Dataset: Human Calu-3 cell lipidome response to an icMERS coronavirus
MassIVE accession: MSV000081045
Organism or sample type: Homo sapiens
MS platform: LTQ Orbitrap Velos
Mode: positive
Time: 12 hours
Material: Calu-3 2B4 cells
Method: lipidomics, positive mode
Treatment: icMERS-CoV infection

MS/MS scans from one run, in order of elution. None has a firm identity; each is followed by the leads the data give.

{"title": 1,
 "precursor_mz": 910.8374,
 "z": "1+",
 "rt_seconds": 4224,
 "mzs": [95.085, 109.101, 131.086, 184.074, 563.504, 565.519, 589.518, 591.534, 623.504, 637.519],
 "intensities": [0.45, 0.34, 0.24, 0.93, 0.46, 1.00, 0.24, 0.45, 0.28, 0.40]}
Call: Fragments with one fitting formula: 131.086 C10H11+, 109.101 C8H13+, 95.085 C7H11+. No confident formula. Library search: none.

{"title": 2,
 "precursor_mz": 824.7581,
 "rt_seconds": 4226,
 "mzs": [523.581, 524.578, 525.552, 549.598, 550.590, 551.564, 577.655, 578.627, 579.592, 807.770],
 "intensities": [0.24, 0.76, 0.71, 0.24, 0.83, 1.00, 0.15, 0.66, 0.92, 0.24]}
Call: Ion formula probably C51H100NO6+. The selected precursor is its M+2 isotope peak.

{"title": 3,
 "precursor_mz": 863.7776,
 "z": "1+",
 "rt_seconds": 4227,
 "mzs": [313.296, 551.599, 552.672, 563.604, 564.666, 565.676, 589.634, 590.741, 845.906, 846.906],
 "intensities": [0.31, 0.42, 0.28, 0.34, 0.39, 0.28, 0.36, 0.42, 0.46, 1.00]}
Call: Ion formula probably C53H103N2O6+. Another ion of the same compound would help confirm this.
